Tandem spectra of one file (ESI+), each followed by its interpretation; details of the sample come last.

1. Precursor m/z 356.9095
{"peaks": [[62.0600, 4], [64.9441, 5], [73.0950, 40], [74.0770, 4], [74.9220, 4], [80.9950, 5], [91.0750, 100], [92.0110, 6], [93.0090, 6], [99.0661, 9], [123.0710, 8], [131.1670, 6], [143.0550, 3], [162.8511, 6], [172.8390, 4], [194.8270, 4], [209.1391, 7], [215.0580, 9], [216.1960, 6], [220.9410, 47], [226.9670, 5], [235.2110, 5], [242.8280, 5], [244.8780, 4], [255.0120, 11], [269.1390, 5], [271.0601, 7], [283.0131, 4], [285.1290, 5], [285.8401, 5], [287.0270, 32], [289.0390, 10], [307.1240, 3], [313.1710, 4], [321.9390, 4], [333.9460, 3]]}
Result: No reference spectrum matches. No formula scored well. RT = 243 s

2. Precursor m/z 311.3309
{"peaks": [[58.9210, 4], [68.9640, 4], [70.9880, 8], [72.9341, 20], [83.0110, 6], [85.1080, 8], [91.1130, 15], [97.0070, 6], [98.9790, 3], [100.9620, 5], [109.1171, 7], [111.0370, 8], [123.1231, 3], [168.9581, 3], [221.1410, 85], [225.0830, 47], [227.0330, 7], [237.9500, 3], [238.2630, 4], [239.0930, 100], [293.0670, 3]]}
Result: Likely siloxane background ion. This scan alone may not settle the call. Confidence 0.93. RT = 243 s

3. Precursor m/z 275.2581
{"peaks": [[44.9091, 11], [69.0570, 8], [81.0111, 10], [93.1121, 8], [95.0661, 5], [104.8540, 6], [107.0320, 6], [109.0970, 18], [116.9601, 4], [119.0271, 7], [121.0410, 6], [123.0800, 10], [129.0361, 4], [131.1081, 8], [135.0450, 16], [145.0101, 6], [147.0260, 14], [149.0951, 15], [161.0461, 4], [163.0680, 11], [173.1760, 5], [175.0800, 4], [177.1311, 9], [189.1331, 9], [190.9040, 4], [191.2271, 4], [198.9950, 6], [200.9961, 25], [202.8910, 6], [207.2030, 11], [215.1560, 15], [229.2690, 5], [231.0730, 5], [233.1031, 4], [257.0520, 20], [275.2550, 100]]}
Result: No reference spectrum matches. No formula scored well. RT = 243 s

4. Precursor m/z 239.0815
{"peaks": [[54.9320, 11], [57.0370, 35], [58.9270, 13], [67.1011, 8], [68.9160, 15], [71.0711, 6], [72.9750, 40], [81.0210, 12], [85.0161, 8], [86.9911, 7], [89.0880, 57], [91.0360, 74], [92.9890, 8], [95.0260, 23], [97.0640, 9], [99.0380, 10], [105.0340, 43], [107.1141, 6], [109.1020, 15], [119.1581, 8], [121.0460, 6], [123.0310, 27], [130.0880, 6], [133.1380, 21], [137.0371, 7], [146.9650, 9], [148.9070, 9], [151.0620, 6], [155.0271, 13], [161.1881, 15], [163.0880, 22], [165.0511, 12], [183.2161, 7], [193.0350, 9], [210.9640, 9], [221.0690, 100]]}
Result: Ion formula probably C14H11N2O2+. RT = 243 s

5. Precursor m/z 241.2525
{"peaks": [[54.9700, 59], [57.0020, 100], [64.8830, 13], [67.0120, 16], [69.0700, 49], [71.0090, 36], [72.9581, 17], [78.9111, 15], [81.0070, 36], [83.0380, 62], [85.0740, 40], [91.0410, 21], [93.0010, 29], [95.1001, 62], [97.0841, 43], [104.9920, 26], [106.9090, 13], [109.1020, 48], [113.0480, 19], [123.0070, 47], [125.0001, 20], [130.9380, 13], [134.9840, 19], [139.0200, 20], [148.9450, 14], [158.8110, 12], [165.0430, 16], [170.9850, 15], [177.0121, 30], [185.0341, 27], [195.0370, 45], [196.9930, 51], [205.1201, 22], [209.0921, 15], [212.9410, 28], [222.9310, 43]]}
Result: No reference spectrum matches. No formula scored well. RT = 244 s

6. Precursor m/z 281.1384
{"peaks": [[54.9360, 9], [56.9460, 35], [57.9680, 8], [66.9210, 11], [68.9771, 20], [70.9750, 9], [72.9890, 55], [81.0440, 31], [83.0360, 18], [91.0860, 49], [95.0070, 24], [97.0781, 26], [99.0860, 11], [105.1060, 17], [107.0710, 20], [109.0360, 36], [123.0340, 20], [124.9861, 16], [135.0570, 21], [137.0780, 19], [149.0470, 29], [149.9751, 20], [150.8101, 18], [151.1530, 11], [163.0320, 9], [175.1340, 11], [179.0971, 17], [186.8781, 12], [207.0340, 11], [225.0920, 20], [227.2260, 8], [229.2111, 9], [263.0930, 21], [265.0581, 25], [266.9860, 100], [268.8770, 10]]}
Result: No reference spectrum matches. No formula scored well. Losses from the precursor: C6H8O6 to 105.1060. RT = 244 s

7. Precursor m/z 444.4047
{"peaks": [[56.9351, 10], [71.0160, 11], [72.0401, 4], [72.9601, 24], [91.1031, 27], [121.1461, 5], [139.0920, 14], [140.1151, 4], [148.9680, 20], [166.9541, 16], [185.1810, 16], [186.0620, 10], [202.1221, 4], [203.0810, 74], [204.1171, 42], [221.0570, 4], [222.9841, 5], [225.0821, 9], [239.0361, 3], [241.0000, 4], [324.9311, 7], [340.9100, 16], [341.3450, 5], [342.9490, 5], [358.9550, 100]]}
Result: The ion is C26H54NO4+. This scan alone may not settle the call. Much of the strong signal is not assigned to this ion. RT = 244 s

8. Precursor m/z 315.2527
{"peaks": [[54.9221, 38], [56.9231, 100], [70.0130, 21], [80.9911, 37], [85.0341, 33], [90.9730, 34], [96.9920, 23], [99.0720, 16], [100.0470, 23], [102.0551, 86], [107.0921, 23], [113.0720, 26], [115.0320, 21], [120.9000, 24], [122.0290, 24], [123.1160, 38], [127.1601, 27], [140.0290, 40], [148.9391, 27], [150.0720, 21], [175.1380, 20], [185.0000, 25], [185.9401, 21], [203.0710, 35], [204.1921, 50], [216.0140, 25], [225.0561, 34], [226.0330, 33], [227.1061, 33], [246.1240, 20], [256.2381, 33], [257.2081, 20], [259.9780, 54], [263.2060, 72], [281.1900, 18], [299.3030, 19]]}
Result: Ion formula probably C18H35O4+. Much of the strong signal is not assigned to this ion. RT = 244 s

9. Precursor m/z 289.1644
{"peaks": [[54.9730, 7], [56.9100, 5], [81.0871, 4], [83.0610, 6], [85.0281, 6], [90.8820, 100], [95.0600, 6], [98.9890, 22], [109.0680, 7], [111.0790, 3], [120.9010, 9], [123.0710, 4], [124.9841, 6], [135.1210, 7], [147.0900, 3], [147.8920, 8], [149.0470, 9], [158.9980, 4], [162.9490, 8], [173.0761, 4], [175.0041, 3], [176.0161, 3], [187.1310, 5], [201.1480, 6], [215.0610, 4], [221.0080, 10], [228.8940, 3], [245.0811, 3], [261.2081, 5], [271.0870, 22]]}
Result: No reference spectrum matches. No formula scored well. RT = 245 s

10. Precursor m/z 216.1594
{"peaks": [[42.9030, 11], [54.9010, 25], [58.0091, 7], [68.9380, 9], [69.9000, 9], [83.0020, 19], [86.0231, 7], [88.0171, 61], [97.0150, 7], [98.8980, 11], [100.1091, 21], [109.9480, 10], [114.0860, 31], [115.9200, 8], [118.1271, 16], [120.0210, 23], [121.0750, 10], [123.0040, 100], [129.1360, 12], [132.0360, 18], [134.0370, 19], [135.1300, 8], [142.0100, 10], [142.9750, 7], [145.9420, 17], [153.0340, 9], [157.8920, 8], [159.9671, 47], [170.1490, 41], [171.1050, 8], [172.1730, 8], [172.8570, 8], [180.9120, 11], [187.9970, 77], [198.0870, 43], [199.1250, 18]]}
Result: Ion formula probably C11H22NO3+. Much of the strong signal is not assigned to this ion. RT = 245 s

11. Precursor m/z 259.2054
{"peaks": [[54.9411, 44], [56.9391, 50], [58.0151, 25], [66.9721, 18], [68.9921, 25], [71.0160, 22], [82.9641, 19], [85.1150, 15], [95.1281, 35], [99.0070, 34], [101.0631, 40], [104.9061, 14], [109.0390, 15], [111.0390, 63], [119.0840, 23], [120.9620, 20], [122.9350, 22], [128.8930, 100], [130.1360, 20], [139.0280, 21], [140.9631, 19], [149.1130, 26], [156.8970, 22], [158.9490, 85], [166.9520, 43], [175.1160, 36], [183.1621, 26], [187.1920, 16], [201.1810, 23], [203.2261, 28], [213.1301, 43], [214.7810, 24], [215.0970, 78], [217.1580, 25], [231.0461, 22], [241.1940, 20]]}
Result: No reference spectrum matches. No formula scored well. Losses from the precursor: H2O to 241.1940, C3H6 to 217.1580. RT = 245 s

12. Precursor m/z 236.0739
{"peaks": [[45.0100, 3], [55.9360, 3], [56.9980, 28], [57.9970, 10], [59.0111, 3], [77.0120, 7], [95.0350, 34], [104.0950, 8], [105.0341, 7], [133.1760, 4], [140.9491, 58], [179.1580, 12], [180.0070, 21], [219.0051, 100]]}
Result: Ion formula probably C12H14NO2S+. This scan alone may not settle the call. Much of the strong signal is not assigned to this ion. RT = 245 s

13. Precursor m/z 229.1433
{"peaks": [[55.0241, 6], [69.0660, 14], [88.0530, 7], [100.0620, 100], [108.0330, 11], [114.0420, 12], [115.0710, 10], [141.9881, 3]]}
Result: Ion formula probably C12H21O4+. This ion alone may not settle the call. Much of the strong signal is not assigned to this ion. RT = 245 s

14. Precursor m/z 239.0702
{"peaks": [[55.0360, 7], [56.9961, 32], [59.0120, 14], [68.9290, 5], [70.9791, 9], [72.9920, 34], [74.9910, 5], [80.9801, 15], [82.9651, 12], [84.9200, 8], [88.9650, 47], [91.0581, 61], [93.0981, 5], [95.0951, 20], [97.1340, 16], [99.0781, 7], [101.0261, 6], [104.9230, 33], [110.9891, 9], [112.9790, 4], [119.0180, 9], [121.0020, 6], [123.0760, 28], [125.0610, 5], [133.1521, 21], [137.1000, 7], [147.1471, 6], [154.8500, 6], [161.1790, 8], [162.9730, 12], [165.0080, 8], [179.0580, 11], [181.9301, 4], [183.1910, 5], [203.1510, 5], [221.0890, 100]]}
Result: Ion formula probably C15H11O3+. Much of the strong signal is not assigned to this ion. RT = 246 s

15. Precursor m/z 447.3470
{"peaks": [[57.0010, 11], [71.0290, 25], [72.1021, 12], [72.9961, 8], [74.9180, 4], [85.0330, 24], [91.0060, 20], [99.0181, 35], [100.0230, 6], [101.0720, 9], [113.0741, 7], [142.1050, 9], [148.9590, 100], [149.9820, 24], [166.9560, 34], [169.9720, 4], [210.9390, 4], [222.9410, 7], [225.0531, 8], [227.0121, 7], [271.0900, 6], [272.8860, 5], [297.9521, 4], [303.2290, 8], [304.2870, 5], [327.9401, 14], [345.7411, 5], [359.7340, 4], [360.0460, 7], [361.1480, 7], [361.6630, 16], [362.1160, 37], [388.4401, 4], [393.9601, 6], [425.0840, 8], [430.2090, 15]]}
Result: Ion formula probably C28H47O4+. Much of the strong signal is not assigned to this ion. RT = 246 s

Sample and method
Organism or sample type: Homo sapiens
MS platform: Orbitrap Eclipse
Preparation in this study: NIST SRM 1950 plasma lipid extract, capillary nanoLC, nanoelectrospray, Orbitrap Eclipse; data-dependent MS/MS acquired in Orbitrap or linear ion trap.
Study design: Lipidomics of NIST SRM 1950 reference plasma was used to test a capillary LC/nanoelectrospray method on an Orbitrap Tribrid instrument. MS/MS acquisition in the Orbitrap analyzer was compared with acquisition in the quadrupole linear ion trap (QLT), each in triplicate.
Method: MS/MS in quadrupole linear ion trap
Material: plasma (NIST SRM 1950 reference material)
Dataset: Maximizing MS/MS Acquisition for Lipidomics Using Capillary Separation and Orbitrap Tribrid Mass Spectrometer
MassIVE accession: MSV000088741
